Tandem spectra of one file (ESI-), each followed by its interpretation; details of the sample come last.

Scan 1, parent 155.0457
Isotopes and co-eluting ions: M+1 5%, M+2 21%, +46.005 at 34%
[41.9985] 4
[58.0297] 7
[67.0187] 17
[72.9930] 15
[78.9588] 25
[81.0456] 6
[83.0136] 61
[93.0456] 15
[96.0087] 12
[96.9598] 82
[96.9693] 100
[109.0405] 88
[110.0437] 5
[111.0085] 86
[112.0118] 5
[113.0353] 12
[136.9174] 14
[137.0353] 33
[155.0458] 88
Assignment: Losses from the precursor: H2O to 137.0353, C2H2O to 113.0353, CH2O2 to 109.0405. The ion is C6H7N2O3-. Confidence 0.99. Retention time: 0.9 min. Energy setting: 35.

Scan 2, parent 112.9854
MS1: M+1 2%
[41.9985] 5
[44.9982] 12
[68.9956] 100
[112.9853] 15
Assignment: Losses from the precursor: CO2 to 68.9956. Tentatively Trifluoroacetic acid, O=C(O)C(F)(F)F or a related isomer (C2HF3O2, [M-H]-). Class: Carboxylic acids and derivatives. Confidence 0.52. Retention time: 0.5 min. Energy setting: 35.
Chance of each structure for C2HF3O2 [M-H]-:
- 49% Trifluoroacetic acid, O=C(O)C(F)(F)F
- 51% none of these

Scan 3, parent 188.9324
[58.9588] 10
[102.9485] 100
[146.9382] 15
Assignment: Likely inorganic or metal-containing ion. Confidence 0.65. The spectrum may be mixed. Retention time: 0.1 min. Energy setting: 35.

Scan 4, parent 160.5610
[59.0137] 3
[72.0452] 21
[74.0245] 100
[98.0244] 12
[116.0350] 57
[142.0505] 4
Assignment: No confident formula. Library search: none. Retention time: 1.2 min. Energy setting: 35.

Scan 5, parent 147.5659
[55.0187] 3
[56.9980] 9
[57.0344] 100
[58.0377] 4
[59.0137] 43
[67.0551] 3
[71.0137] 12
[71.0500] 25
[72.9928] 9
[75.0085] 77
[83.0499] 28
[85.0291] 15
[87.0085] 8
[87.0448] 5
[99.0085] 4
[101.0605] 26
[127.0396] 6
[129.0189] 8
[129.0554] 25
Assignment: No confident formula. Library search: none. Retention time: 2.2 min. Energy setting: 35.

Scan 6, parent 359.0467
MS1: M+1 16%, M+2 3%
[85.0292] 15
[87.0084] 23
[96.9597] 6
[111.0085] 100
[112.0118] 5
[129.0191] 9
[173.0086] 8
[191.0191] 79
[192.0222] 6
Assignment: Low-mass fragments fit 129.0191 C5H5O4-, 111.0085 C5H3O3-, 87.0084 C3H3O3-, 85.0292 C4H5O2-. No confident formula. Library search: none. Retention time: 1.1 min. Energy setting: 35.

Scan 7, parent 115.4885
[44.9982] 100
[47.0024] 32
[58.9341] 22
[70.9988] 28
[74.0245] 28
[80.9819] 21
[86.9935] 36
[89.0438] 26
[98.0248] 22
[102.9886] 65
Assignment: No confident formula. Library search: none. Retention time: 0.7 min. Energy setting: 35.

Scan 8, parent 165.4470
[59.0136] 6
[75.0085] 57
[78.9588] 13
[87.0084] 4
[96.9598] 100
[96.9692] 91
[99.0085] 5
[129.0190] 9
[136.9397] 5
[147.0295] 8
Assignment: No confident formula. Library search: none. Retention time: 0.7 min. Energy setting: 35.

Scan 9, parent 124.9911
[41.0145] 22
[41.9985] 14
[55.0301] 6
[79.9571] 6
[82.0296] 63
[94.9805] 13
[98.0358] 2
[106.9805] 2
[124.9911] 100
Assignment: Losses from the precursor: CH2O to 94.9805. Best ion formula, uncertain: C2H5O4S-. The call may need more than this one scan. Retention time: 0.9 min. Energy setting: 35.

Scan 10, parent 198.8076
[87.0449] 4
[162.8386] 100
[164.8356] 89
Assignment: Likely inorganic or metal-containing ion. Confidence 0.80. The spectrum may be mixed. Retention time: 0.1 min. Energy setting: 35.

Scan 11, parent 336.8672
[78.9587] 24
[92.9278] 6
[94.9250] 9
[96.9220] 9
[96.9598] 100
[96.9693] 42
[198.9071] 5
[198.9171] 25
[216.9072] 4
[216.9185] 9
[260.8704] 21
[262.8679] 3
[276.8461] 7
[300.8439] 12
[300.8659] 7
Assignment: Likely inorganic or metal-containing ion. Confidence 0.65. The spectrum may be mixed. Retention time: 0.8 min. Energy setting: 35.

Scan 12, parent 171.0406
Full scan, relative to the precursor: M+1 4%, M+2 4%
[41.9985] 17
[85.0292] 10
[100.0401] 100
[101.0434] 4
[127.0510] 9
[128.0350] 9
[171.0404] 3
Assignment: Losses from the precursor: C5H7NO3 to 41.9985. Fragment formulas: 100.0401 C4H6NO2-, 41.9985 CNO-. Tentatively hydantoin-5-propionic acid, O=C(O)CCC1NC(=O)NC1=O (C6H8N2O4, [M-H]-). Confidence 0.66. Retention time: 1.3 min. Energy setting: 35.
Chance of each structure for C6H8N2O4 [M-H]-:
- 66% hydantoin-5-propionic acid, O=C(O)CCC1NC(=O)NC1=O
- 4% 2-(4-methyl-2,5-dioxoimidazolidin-4-yl)acetic acid, CC1(CC(=O)O)NC(=O)NC1=O
- 30% none of these

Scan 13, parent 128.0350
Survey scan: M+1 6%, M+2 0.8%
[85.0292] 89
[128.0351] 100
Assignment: Losses from the precursor: HNCO to 85.0292. The ion is C5H6NO3-. This scan alone may not settle the call. Confidence 0.98. Retention time: 1.3 min. Energy setting: 35.

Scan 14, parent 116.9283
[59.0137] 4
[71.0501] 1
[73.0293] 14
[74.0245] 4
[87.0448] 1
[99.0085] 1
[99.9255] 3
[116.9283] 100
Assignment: No confident formula. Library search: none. Retention time: 0.3 min. Energy setting: 35.

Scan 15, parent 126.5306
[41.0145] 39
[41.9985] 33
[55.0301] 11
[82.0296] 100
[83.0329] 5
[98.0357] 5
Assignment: No confident formula. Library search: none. Retention time: 0.9 min. Energy setting: 35.

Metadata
MS platform: Thermo Orbitrap Exploris 480
Preparation in this study: Urine mixed 1:1 with acetonitrile, centrifuged, vacuum-dried, redissolved in 2% acetonitrile. Reversed-phase UPLC HSS C18 with Thermo Orbitrap Exploris 480.
This injection: run type: pooled QC; sample source: Solvent Mixture; material: Urine; chromatography: Reversed phase; ACQUITY UPLC HSS C18 (100 x 2.1mm,1.8um)
Project: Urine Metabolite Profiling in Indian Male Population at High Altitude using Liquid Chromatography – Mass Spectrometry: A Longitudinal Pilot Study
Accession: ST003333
